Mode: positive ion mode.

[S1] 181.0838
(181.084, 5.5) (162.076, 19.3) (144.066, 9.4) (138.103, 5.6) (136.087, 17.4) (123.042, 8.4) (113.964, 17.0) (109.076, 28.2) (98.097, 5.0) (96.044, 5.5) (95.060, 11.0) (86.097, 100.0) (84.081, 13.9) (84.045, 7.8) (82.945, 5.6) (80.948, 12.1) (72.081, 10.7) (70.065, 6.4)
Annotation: By mass alone: 109.076 C6H9N2+, 72.081 C4H10N+, 70.065 C4H8N+. Elutes at 13 s.

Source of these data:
Organism: Mus musculus
MS platform: Q Exactive
Material: feces
Treatment: mono-colonized with Collinsella aerofaciens
Title: Mono-Colonized GF Reporter Mice
